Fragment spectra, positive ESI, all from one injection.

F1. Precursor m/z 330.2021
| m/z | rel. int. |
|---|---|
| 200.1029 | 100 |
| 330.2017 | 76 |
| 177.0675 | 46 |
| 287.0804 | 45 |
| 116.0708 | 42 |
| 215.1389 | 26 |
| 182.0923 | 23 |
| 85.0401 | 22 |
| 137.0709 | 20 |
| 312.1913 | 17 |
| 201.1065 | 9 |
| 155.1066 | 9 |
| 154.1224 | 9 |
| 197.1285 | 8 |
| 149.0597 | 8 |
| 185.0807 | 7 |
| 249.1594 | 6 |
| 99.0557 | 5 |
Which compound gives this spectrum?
Mass differences fit H2O to 312.1913. Fragments with one fitting formula: 155.1066 C9H15O2+, 154.1224 C9H16NO+, 137.0709 C7H9N2O+, 116.0708 C5H10NO2+, 85.0401 C3H5N2O+. RT = 1.9 min

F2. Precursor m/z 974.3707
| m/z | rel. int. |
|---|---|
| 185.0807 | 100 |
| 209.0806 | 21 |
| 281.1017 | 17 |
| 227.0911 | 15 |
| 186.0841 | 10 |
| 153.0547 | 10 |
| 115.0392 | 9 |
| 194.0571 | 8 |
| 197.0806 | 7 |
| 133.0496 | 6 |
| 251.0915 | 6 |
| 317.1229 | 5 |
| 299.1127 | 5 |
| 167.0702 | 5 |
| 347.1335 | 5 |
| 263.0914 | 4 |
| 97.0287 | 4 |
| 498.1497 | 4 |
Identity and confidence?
Best ion formula, uncertain: C40H64NO26+. (p = 0.67). RT = 1.9 min.
Fragment ions: m/z 97.0287 C5H5O2+; m/z 115.0392 C5H7O3+; m/z 133.0496 C5H9O4+; m/z 153.0547 C8H9O3+; m/z 167.0702 C9H11O3+; m/z 185.0807 C9H13O4+; m/z 197.0806 C10H13O4+; m/z 209.0806 C11H13O4+; m/z 227.0911 C11H15O5+; m/z 251.0915 C13H15O5+; m/z 263.0914 C14H15O5+; m/z 281.1017 C14H17O6+; m/z 299.1127 C14H19O7+; m/z 317.1229 C14H21O8+; m/z 347.1335 C15H23O9+; m/z 498.1497 C36H20NO2+

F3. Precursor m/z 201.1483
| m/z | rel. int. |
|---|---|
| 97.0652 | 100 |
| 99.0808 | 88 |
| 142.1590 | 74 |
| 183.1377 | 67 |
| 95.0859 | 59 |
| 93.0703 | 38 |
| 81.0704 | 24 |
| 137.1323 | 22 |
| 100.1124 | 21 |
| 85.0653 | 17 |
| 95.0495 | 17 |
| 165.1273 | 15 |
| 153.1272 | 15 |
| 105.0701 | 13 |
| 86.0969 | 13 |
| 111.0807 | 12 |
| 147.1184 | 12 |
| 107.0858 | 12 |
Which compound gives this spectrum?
Mass differences fit H2O to 183.1377, 2 H2O to 165.1273, CH2O2 + H2O to 137.1323. Fragments with one fitting formula: 153.1272 C10H17O+, 137.1323 C10H17+, 111.0807 C7H11O+, 99.0808 C6H11O+, 97.0652 C6H9O+, 95.0859 C7H11+, 85.0653 C5H9O+, 81.0704 C6H9+. RT = 1.9 min

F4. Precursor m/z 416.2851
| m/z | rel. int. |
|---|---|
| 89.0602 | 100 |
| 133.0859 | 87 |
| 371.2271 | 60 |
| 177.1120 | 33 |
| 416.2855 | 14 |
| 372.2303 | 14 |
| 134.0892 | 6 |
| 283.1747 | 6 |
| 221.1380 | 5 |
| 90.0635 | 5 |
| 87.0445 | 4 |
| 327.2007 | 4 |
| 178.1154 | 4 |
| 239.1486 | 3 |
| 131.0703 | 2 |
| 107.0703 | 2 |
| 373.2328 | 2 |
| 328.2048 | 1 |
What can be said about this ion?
C18H42NO9+; most likely C18H38O9 as [M+NH4]+. No structure assigned. (p = 0.84). RT = 2.0 min.
Fragment ions: m/z 87.0445 C4H7O2+; m/z 89.0602 C4H9O2+; m/z 133.0859 C6H13O3+; m/z 177.1120 C8H17O4+; m/z 221.1380 C10H21O5+; m/z 283.1747 C12H27O7+; m/z 371.2271 C16H35O9+ (C2H7N lost); m/z 416.2855 precursor
Possible structures for C18H38O9 [M+NH4]+ (probability): 3,6,9,12,15,18,21,24-octaoxahexacosan-1-ol, CCOCCOCCOCCOCCOCCOCCOCCOCCO 41%; other 59%

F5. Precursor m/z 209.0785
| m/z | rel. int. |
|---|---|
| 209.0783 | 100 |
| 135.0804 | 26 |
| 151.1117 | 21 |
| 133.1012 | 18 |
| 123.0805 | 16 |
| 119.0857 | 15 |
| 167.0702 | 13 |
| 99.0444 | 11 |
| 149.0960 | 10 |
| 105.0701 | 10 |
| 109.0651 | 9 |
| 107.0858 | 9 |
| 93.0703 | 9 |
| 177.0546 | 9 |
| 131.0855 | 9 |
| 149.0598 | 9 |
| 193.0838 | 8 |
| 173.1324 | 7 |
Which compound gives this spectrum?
Fragments with one fitting formula: 109.0651 C7H9O+, 107.0858 C8H11+, 99.0444 C5H7O2+, 93.0703 C7H9+. RT = 2.1 min

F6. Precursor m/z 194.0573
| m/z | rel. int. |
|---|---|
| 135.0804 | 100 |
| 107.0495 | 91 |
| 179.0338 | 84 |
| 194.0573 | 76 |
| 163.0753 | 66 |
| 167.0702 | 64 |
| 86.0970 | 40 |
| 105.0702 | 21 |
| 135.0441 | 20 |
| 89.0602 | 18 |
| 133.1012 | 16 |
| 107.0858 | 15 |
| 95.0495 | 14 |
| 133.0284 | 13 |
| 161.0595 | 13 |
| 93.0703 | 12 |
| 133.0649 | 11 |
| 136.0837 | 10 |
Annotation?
Fragments with one fitting formula: 95.0495 C6H7O+, 89.0602 C4H9O2+, 86.0970 C5H12N+. RT = 1.9 min

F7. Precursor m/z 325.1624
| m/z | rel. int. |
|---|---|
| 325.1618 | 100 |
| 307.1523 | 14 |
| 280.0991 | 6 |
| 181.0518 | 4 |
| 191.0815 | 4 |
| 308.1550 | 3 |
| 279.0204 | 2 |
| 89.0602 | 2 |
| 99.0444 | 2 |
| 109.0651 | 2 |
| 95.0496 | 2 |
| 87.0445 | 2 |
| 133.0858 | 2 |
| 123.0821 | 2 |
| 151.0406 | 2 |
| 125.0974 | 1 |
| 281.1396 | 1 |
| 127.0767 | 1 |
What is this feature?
Best ion formula, uncertain: C15H26NaO6+. This scan alone may not settle the call. RT = 2.0 min

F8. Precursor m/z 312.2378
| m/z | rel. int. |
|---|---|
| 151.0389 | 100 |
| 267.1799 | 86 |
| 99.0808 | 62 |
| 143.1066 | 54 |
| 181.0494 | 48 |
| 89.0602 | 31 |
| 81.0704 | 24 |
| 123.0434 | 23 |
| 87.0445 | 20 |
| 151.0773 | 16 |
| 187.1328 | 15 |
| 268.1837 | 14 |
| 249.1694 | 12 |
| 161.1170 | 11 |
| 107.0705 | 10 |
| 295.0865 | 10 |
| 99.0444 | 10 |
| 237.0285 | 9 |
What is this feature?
C14H34NO6+; most likely C14H30O6 as [M+NH4]+. No structure assigned. (p = 0.95). RT = 2.1 min.
Fragment ions: m/z 81.0704 C6H9+; m/z 87.0445 C4H7O2+; m/z 89.0602 C4H9O2+; m/z 99.0444 C5H7O2+; m/z 99.0808 C6H11O+; m/z 107.0705 C4H11O3+; m/z 123.0434 C7H7O2+; m/z 143.1066 C8H15O2+; m/z 161.1170 C8H17O3+; m/z 249.1694 C12H25O5+ (C2H9NO lost); m/z 267.1799 C12H27O6+ (C2H7N lost)

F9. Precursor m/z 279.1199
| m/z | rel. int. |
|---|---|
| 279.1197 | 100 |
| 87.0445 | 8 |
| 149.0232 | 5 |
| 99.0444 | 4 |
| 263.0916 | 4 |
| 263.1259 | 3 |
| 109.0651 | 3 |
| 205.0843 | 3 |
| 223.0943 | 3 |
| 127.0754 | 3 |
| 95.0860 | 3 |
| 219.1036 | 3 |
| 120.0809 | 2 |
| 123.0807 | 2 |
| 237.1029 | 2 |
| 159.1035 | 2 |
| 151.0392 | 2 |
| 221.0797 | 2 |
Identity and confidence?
Fragments with one fitting formula: 127.0754 C7H11O2+, 120.0809 C8H10N+, 109.0651 C7H9O+, 99.0444 C5H7O2+, 95.0860 C7H11+, 87.0445 C4H7O2+. RT = 2.0 min

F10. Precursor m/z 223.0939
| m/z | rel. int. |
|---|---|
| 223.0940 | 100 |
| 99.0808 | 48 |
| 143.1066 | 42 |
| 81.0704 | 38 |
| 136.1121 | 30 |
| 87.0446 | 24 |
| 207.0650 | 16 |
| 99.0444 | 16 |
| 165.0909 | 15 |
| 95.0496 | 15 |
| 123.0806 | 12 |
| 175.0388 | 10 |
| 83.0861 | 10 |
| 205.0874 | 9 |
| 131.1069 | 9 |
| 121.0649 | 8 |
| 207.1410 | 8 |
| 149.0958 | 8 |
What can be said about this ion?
Best ion formula, uncertain: C10H16NaO4+. This scan alone may not settle the call. (p = 0.85). RT = 1.8 min.
Fragment ions: m/z 81.0704 C6H9+; m/z 83.0861 C6H11+; m/z 87.0446 C4H7O2+; m/z 95.0496 C6H7O+; m/z 99.0444 C5H7O2+; m/z 99.0808 C6H11O+; m/z 121.0649 C8H9O+; m/z 131.1069 C7H15O2+ (C3HNaO2 lost); m/z 143.1066 C8H15O2+ (C2HNaO2 lost); m/z 149.0958 C10H13O+ (H3NaO3 lost); m/z 165.0909 C10H13O2+ (H3NaO2 lost); m/z 223.0940 precursor
Possible structures for C10H16O4 [M+Na]+ (probability): Camphoric acid, CC1(C(=O)O)CCC(C(=O)O)C1(C)C 15%; dipiodialide D, CC1CCCC(=O)CC(O)CC(=O)O1 3%; other 82%

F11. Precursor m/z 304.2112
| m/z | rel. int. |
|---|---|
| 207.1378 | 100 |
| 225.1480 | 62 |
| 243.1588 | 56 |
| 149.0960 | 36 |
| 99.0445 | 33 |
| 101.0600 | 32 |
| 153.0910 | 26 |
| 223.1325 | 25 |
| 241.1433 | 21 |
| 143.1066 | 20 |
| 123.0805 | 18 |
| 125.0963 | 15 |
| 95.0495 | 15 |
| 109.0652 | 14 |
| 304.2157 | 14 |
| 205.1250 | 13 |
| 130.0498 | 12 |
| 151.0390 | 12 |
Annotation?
C15H30NO5+; most likely C15H26O5 as [M+NH4]+. No structure assigned. This scan alone may not settle the call. (p = 0.75). RT = 2.0 min.
Fragment ions: m/z 95.0495 C6H7O+; m/z 99.0445 C5H7O2+; m/z 101.0600 C5H9O2+; m/z 109.0652 C7H9O+; m/z 143.1066 C8H15O2+; m/z 149.0960 C10H13O+; m/z 151.0390 C8H7O3+; m/z 153.0910 C9H13O2+; m/z 207.1378 C13H19O2+ (C2H11NO3 lost); m/z 223.1325 C13H19O3+ (C2H11NO2 lost); m/z 225.1480 C13H21O3+ (C2H9NO2 lost); m/z 241.1433 C13H21O4+ (C2H9NO lost); m/z 243.1588 C13H23O4+ (C2H7NO lost)

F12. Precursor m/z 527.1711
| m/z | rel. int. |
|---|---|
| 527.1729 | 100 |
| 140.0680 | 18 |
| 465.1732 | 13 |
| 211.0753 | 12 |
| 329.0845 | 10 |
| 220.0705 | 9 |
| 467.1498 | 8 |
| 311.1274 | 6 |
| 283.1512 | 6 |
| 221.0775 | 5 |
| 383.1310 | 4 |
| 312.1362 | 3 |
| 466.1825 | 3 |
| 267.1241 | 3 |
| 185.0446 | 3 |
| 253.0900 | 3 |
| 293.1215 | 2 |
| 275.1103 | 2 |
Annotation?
C22H32NaO13+; most likely C22H32O13 as [M+Na]+. No structure assigned. (p = 0.75). RT = 2.0 min.
Fragment ions: m/z 185.0446 C8H9O5+; m/z 211.0753 C14H11O2+; m/z 220.0705 C10H13NaO4+•; m/z 275.1103 C10H20NaO7+; m/z 283.1512 C13H24NaO5+; m/z 293.1215 C10H22NaO8+; m/z 311.1274 C19H19O4+; m/z 312.1362 C19H20O4+•; m/z 329.0845 C12H18NaO9+; m/z 383.1310 C16H24NaO9+; m/z 465.1732 C21H30NaO10+ (CH2O3 lost); m/z 466.1825 C21H31NaO10+•; m/z 527.1729 precursor
Possible structures for C22H32O13 [M+Na]+ (probability): COc1cc(CC(O)CO)ccc1OC1OC(COC(=O)CC(C)(O)CC(=O)O)C(O)C(O)C1O (in silico) 10%; other 90%

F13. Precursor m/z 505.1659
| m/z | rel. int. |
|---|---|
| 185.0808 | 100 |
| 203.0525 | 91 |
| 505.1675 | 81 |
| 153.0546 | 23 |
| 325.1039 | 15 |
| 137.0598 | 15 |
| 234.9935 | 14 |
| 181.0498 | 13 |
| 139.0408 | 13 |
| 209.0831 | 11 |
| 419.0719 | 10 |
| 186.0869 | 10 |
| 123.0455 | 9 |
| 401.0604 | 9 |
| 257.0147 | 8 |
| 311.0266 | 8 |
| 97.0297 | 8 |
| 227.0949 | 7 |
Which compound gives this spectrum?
Tentatively Hovetrichoside A, COc1cc(C(CO)C(OC2OC(CO)C(O)C(O)C2O)c2ccc(O)c(OC)c2)ccc1O or a related isomer (C23H30O11, [M+Na]+). (p = 0.56). RT = 1.8 min.
Fragment ions: m/z 137.0598 C8H9O2+; m/z 153.0546 C8H9O3+; m/z 181.0498 C9H9O4+; m/z 185.0808 C9H13O4+; m/z 203.0525 C6H12NaO6+; m/z 257.0147 C6H9O11+; m/z 325.1039 C17H18NaO5+; m/z 505.1675 precursor

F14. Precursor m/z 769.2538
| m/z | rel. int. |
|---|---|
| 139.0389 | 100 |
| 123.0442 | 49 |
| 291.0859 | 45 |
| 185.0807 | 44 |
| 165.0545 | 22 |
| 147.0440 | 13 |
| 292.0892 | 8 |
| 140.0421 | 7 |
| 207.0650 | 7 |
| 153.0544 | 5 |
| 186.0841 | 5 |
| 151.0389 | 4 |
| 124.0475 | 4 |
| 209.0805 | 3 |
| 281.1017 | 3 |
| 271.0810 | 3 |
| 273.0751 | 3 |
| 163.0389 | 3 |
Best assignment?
Best ion formula, uncertain: C35H45O19+. (p = 0.67). RT = 1.8 min.
Fragment ions: m/z 123.0442 C7H7O2+; m/z 139.0389 C7H7O3+; m/z 147.0440 C9H7O2+; m/z 151.0389 C8H7O3+; m/z 153.0544 C8H9O3+; m/z 165.0545 C9H9O3+; m/z 185.0807 C9H13O4+; m/z 207.0650 C11H11O4+; m/z 291.0859 C15H15O6+

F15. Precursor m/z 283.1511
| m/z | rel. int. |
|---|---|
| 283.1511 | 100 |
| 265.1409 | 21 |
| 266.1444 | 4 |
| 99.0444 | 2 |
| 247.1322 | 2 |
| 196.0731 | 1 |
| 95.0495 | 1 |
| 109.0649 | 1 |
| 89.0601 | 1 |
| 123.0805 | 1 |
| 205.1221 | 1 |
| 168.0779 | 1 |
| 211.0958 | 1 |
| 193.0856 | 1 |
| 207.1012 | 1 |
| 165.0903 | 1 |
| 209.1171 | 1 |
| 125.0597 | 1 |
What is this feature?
C13H24NaO5+; most likely C13H24O5 as [M+Na]+. No structure assigned. (p = 0.74). RT = 2.0 min.
Fragment ions: m/z 89.0601 C4H9O2+; m/z 95.0495 C6H7O+; m/z 99.0444 C5H7O2+; m/z 109.0649 C7H9O+; m/z 205.1221 C13H17O2+ (H7NaO3 lost); m/z 265.1409 C13H22NaO4+ (H2O lost); m/z 283.1511 precursor

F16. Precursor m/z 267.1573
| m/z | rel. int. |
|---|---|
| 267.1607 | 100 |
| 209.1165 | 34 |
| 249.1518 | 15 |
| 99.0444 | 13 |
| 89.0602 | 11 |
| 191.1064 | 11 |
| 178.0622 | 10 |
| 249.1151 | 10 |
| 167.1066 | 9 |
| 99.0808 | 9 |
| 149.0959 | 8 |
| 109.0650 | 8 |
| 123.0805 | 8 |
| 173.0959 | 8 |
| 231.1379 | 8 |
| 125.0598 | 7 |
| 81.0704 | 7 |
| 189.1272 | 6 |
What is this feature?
Fragments with one fitting formula: 149.0959 C10H13O+, 125.0598 C7H9O2+, 99.0808 C6H11O+, 99.0444 C5H7O2+, 89.0602 C4H9O2+, 81.0704 C6H9+. RT = 2.0 min

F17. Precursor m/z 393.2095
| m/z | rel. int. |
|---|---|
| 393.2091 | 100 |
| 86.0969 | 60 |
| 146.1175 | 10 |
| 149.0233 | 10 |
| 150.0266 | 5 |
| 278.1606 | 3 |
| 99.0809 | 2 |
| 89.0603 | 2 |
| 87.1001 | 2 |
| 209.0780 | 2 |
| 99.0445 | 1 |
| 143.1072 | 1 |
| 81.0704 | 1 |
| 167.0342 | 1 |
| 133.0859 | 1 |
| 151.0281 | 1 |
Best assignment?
Fragments with one fitting formula: 146.1175 C7H16NO2+, 86.0969 C5H12N+. RT = 2.1 min

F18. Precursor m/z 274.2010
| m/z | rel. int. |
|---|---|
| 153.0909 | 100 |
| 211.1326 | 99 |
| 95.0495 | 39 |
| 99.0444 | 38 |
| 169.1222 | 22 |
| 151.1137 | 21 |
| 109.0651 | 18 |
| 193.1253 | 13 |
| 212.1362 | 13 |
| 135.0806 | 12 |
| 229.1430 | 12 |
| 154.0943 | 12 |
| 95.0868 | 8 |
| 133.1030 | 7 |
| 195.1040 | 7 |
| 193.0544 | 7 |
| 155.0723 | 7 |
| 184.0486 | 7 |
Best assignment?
C14H28NO4+; most likely C14H24O4 as [M+NH4]+. No structure assigned. (p = 0.83). RT = 1.9 min.
Fragment ions: m/z 95.0495 C6H7O+; m/z 99.0444 C5H7O2+; m/z 109.0651 C7H9O+; m/z 135.0806 C9H11O+; m/z 169.1222 C10H17O2+; m/z 211.1326 C12H19O3+ (C2H9NO lost); m/z 229.1430 C12H21O4+ (C2H7N lost)

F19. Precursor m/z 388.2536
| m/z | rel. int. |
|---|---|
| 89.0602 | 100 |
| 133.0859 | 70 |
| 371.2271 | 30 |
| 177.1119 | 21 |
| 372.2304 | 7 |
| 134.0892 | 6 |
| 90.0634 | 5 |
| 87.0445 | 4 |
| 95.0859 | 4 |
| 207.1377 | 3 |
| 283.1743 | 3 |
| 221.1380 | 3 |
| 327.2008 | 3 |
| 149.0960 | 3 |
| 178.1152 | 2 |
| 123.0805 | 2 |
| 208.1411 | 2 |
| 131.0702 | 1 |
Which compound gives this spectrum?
[M+NH4]+ of C16H34O9, probably Octaethylene glycol, OCCOCCOCCOCCOCCOCCOCCOCCO. (p = 0.90). RT = 2.0 min.
Fragment ions: m/z 87.0445 C4H7O2+; m/z 89.0602 C4H9O2+; m/z 133.0859 C6H13O3+; m/z 177.1119 C8H17O4+; m/z 371.2271 C16H35O9+ (NH3 lost)
Possible structures for C16H34O9 [M+NH4]+ (probability): Octaethylene glycol, OCCOCCOCCOCCOCCOCCOCCOCCO 90%; other 10%

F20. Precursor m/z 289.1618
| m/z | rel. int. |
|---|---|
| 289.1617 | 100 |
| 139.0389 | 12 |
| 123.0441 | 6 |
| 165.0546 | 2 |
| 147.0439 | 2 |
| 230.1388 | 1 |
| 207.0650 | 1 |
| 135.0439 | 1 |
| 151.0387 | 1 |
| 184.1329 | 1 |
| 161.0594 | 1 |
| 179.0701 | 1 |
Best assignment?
Ion formula C12H26NaO6+; adduct and structure open. This ion alone may not settle the call. RT = 2.0 min

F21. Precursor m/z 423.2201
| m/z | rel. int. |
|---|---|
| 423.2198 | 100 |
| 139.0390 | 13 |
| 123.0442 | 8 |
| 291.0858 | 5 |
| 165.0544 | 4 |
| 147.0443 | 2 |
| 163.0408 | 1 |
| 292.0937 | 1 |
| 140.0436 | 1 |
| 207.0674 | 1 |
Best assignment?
C17H36NaO10+; most likely C17H36O10 as [M+Na]+. No structure assigned. This ion alone may not settle the call. (p = 0.88). RT = 2.0 min.
Fragment ions: m/z 123.0442 C7H7O2+; m/z 139.0390 C7H7O3+; m/z 147.0443 C9H7O2+; m/z 165.0544 C9H9O3+; m/z 423.2198 precursor

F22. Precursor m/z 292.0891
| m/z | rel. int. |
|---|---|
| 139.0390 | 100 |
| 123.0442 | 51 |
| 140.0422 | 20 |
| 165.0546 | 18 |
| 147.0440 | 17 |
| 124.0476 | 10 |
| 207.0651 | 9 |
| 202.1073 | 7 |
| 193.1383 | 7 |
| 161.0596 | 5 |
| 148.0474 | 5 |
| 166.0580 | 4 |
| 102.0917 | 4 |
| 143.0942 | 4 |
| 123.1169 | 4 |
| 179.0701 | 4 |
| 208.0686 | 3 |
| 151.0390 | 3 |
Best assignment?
[M+H]+ of C15H14O6, probably epicatechin, Oc1cc(O)c2c(c1)OC(c1ccc(O)c(O)c1)C(O)C2. What was isolated is the M+1 isotope of that ion. (p = 0.76). RT = 1.8 min

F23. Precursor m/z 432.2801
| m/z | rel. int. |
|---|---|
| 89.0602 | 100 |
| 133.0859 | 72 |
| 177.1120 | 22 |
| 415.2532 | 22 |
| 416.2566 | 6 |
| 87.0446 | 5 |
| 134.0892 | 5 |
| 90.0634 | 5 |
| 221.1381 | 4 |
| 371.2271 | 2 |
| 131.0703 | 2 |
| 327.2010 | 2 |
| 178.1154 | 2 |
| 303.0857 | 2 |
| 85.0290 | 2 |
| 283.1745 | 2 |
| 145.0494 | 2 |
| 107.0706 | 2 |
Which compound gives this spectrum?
[M+NH4]+ of C18H38O10, probably Nonaethylene glycol, OCCOCCOCCOCCOCCOCCOCCOCCOCCO. (p = 0.88). RT = 2.1 min.
Fragment ions: m/z 87.0446 C4H7O2+; m/z 89.0602 C4H9O2+; m/z 133.0859 C6H13O3+; m/z 177.1120 C8H17O4+; m/z 415.2532 C18H39O10+ (NH3 lost)
Possible structures for C18H38O10 [M+NH4]+ (probability): Nonaethylene glycol, OCCOCCOCCOCCOCCOCCOCCOCCOCCO 88%; other 12%

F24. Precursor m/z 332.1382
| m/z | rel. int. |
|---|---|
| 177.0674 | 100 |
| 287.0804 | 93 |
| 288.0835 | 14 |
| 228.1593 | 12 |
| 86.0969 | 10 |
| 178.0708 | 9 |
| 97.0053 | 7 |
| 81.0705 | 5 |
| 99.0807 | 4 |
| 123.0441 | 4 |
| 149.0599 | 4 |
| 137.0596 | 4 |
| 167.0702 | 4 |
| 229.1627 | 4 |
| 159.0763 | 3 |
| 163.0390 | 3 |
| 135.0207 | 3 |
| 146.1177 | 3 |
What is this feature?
Mass differences fit C2H7N to 287.0804. Fragments with one fitting formula: 86.0969 C5H12N+. RT = 2.0 min

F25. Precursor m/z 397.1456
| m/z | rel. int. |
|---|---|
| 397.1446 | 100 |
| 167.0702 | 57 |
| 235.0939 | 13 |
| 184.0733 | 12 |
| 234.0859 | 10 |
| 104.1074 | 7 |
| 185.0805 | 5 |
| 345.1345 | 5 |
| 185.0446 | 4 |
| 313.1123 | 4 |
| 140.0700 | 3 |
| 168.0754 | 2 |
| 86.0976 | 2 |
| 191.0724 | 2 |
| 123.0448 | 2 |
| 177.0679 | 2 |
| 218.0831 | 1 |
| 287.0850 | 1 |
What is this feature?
Mass differences fit C6H10O5 to 235.0939. Fragments with one fitting formula: 104.1074 C5H14NO+. RT = 1.8 min

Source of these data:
Source given for the study: environmental samples
Instrument: Q Exactive
Sample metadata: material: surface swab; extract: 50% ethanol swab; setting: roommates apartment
Dataset: MS Human Habitat Group 4
